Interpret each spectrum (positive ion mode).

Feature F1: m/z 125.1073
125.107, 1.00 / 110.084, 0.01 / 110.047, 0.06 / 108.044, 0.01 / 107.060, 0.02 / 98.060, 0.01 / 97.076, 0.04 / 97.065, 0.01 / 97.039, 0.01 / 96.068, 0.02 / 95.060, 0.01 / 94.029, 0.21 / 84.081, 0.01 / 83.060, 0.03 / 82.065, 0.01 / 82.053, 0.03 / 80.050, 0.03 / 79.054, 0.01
Ion formula C7H13N2+; adduct and structure open. Retention time: 0.8 min.

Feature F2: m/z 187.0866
187.087, 1.00 = C11H11N2O+ precursor / 181.951, 0.01 / 172.063, 0.01 = C10H8N2O+• / 163.940, 0.01 / 159.092, 0.02 = C10H11N2+ / 144.081, 0.01 = C10H10N+ / 118.065, 0.12 = C8H8N+ / 116.952, 0.01 / 109.076, 0.01 / 91.054, 0.06 = C7H7+ / 88.112, 0.02 / 88.022, 0.05 / 86.097, 0.01
C11H11N2O+; most likely C11H10N2O as [M+H]+. No structure assigned. Confidence 0.74. Retention time: 2.1 min.
Structure candidates for C11H10N2O [M+H]+, most likely first: 4-benzylidene-2-methyl-1H-imidazol-5-one, CC1=NC(=Cc2ccccc2)C(=O)N1, p=0.42; 2-methyl-3H-cycloocta[d]pyrimidin-4-one, Cc1nc2c(c(=O)[nH]1)C=CC=CC=C2, p=0.04; other, p=0.54

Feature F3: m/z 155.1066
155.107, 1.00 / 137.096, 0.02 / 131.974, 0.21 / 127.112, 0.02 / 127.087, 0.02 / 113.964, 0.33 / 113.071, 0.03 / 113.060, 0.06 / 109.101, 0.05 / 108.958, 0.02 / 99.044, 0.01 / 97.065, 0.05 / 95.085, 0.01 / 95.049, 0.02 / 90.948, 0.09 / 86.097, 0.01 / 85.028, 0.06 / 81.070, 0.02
Best ion formula, uncertain: C9H15O2+. Retention time: 2.2 min.

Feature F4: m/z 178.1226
178.122, 1.00 = C11H16NO+ precursor / 136.076, 0.04 = C8H10NO+ / 122.097, 0.30 = C8H12N+ (piece *NCCc1ccccc1) / 119.085, 0.02 / 119.049, 0.17 = C8H7O+ / 105.070, 0.68 = C8H9+ (piece *CCc1ccccc1) / 91.054, 0.11 = C7H7+ benzyl/tropylium / 88.022, 0.11
[M+H]+ of C11H15NO, probably N-Phenethylpropionamide, CCC(=O)NCCc1ccccc1. Class: Benzene and substituted derivatives. Confidence 0.76. Retention time: 2.8 min.
Structure candidates for C11H15NO [M+H]+, most likely first: N-Phenethylpropionamide, CCC(=O)NCCc1ccccc1, p=0.76; other, p=0.24

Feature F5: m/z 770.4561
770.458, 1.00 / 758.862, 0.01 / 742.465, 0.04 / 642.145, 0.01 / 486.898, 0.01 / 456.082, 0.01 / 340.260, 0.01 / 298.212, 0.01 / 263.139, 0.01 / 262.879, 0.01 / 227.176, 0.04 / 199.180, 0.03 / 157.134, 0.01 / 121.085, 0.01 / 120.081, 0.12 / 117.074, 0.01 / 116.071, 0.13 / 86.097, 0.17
Low-mass fragments fit 157.134 C8H17N2O+, 120.081 C8H10N+, 116.071 C5H10NO2+, 86.097 C5H12N+. Possible markers: 120.081 (phenylalanine immonium), 86.097 (leucine or isoleucine immonium). Formula: undetermined. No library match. Retention time: 4.1 min.

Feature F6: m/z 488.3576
471.332, 0.57 = C26H47O7+ / 419.177, 0.15 / 401.167, 0.12 / 359.207, 0.85 = C18H31O7+ (piece *c1ccc(OCCOCCOCCOCCOCCOCCO)cc1) / 321.242, 0.08 / 315.179, 0.06 = C16H27O6+ / 277.216, 0.48 / 271.155, 0.07 = C14H23O5+ / 233.190, 0.31 = C16H25O+ (piece *CCOc1ccc(C(C)(C)CC(C)(C)C)cc1) / 209.117, 0.21 = C12H17O3+ / 177.112, 0.25 / 165.091, 0.53 = C10H13O2+ / 147.080, 0.15 = C10H11O+ / 133.086, 0.75 / 121.065, 0.60 = C8H9O+ / 119.085, 0.12 = C9H11+ / 89.060, 1.00 / 87.044, 0.08 = C4H7O2+
[M+NH4]+ of C26H46O7, probably CC(C)(C)CC(C)(C)c1ccc(OCCOCCOCCOCCOCCOCCO)cc1. Class: Benzene and substituted derivatives. Confidence 0.77. Retention time: 5.2 min.
Structure candidates for C26H46O7 [M+NH4]+, most likely first: CC(C)(C)CC(C)(C)c1ccc(OCCOCCOCCOCCOCCOCCO)cc1, p=0.77; other, p=0.23

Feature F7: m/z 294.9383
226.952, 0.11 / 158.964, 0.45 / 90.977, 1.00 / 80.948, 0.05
Reads as inorganic or metal-containing ion. Confidence 0.80. Retention time: 5.4 min.

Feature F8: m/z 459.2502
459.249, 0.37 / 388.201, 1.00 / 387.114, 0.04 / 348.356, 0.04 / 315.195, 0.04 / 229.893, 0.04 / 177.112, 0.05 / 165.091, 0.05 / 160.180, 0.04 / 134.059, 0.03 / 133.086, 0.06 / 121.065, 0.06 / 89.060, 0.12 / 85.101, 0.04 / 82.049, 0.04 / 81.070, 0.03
Best ion formula, uncertain: C30H35O4+. A better scan would help confirm this. Retention time: 5.5 min.

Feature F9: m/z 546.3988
529.374, 0.24 = C29H53O8+ / 403.233, 0.19 = C20H35O8+ / 335.260, 0.09 / 291.232, 0.36 = C19H31O2+ / 247.205, 0.25 = C17H27O+ / 216.922, 0.07 / 209.117, 0.06 = C12H17O3+ / 177.112, 0.20 / 165.091, 0.23 = C10H13O2+ / 163.111, 0.05 = C11H15O+ / 149.097, 0.06 = C10H13O+ / 147.080, 0.15 = C10H11O+ / 133.086, 0.62 / 121.065, 0.27 = C8H9O+ / 89.060, 1.00 / 88.120, 0.05 / 87.044, 0.06 = C4H7O2+ / 85.101, 0.23 = C6H13+
[M+NH4]+ of C29H52O8; a weak lead is CCCCCCCCCc1ccc(OCCOCCOCCOCCOCCOCCOCCO)cc1 or something close to it. Class: Benzene and substituted derivatives. Confidence 0.52. Retention time: 5.6 min.
Structure candidates for C29H52O8 [M+NH4]+, most likely first: CCCCCCCCCc1ccc(OCCOCCOCCOCCOCCOCCOCCO)cc1, p=0.22; CCCCCCC(C)(C)c1ccc(OCCOCCOCCOCCOCCOCCOCCO)cc1, p=0.18; other, p=0.60

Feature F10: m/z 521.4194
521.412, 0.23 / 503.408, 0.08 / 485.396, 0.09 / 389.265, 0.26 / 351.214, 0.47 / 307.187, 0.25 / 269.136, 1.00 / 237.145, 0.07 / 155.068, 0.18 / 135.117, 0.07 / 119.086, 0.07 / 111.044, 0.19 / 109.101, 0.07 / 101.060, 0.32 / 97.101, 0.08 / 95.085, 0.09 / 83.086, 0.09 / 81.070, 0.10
Best ion formula, uncertain: C32H57O5+. A better scan would help confirm this. Retention time: 6.7 min.

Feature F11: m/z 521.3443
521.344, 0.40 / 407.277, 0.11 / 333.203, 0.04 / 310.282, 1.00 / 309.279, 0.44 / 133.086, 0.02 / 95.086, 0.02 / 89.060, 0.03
Best ion formula, uncertain: C28H50NaO7+. Another ion of the same compound would help confirm this. Retention time: 6.8 min.

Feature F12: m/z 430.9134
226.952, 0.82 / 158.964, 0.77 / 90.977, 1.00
Probably not a sample metabolite as such: salt cluster ion, C6H6O12Na7+. Confidence 0.84. Retention time: 9.8 min.

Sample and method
Organism or sample type: Homo sapiens
Acquired on: Q Exactive
Clinical group: no disease reported
Material: tooth powder
Method: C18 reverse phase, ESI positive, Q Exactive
Extract: methanol-water (1:1)
Study: phase2 1000 teeth
Accession: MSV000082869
